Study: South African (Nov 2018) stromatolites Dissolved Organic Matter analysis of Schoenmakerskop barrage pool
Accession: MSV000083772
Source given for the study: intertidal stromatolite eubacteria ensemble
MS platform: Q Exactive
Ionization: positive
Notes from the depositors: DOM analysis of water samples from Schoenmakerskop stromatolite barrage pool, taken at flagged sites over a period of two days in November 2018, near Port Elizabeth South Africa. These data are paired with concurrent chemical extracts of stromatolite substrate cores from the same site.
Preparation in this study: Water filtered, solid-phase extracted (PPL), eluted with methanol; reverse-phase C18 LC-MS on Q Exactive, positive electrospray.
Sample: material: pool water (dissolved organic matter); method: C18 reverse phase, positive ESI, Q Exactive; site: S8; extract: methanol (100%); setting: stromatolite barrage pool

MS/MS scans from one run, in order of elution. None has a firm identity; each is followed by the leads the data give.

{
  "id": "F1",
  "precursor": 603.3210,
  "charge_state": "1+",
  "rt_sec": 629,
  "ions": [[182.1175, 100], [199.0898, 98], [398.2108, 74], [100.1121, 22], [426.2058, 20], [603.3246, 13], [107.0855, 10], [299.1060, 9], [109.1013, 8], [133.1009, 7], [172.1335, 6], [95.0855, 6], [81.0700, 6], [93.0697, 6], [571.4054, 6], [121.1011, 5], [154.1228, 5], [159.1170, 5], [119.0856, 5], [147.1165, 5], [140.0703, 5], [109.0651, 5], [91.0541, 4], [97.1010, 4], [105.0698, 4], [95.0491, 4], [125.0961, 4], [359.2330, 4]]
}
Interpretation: Small ions: 172.1335 C9H18NO2+, 159.1170 C12H15+, 154.1228 C9H16NO+, 147.1165 C11H15+, 119.0856 C9H11+, 109.1013 C8H13+, 107.0855 C8H11+, 100.1121 C6H14N+, 95.0855 C7H11+, 93.0697 C7H9+, 81.0700 C6H9+. Formula candidates: C31H47N4O6S+, score 0.19.

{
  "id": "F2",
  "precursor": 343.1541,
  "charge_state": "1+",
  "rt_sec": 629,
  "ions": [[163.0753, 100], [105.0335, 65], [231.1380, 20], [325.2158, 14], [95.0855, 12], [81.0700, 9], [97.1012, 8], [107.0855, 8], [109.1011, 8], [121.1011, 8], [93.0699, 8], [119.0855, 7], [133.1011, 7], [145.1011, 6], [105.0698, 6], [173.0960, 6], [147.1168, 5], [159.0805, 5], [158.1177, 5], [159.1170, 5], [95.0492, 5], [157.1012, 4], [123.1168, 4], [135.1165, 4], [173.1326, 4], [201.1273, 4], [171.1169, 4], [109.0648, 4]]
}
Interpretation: Likely Di(propylene glycol) dibenzoate, CC(COCC(C)OC(=O)c1ccccc1)OC(=O)c1ccccc1 or a close isomer (C20H22O5, [M+H]+). Likely class: Benzene and substituted derivatives.
Peaks:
m/z 231.1380 C15H19O2+
m/z 173.0960 C12H13O+
m/z 163.0753 C10H11O2+
m/z 159.1170 C12H15+
m/z 159.0805 C11H11O+
m/z 157.1012 C12H13+
m/z 147.1168 C11H15+
m/z 145.1011 C11H13+
m/z 135.1165 C10H15+
m/z 123.1168 C9H15+
m/z 119.0855 C9H11+
m/z 109.1011 C8H13+
m/z 107.0855 C8H11+
m/z 105.0698 C8H9+
m/z 105.0335 C7H5O+
m/z 97.1012 C7H13+
m/z 95.0855 C7H11+
m/z 95.0492 C6H7O+
m/z 93.0699 C7H9+
m/z 81.0700 C6H9+
Possible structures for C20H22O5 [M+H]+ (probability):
Di(propylene glycol) dibenzoate, CC(COCC(C)OC(=O)c1ccccc1)OC(=O)c1ccccc1, p=0.14
2-(2-benzoyloxypropoxy)propyl benzoate, CC(COC(=O)c1ccccc1)OCC(C)OC(=O)c1ccccc1, p=0.03
1-(1-benzoyloxypropoxy)propyl benzoate, CCC(OC(=O)c1ccccc1)OC(CC)OC(=O)c1ccccc1, p=0.03
something else, p=0.80

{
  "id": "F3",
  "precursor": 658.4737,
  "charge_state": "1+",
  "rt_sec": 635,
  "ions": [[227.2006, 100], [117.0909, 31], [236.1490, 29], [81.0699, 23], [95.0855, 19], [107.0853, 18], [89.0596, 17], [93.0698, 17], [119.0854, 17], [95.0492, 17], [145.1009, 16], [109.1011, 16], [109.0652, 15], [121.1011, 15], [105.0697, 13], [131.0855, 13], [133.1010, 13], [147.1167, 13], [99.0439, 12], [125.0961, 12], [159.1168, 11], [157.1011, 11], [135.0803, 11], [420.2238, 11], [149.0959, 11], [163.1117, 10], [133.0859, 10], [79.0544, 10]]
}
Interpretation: Composition C32H68NO12+; not identified further. This scan alone may not settle the call.
Peaks:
m/z 236.1490 C10H22NO5+
m/z 227.2006 C14H27O2+
m/z 163.1117 C11H15O+
m/z 159.1168 C12H15+
m/z 157.1011 C12H13+
m/z 149.0959 C10H13O+
m/z 147.1167 C11H15+
m/z 145.1009 C11H13+
m/z 135.0803 C9H11O+
m/z 131.0855 C10H11+
m/z 125.0961 C8H13O+
m/z 119.0854 C9H11+
m/z 117.0909 C6H13O2+
m/z 109.1011 C8H13+
m/z 109.0652 C7H9O+
m/z 107.0853 C8H11+
m/z 105.0697 C8H9+
m/z 99.0439 C5H7O2+
m/z 95.0855 C7H11+
m/z 95.0492 C6H7O+
m/z 93.0698 C7H9+
m/z 89.0596 C4H9O2+
m/z 81.0699 C6H9+
m/z 79.0544 C6H7+
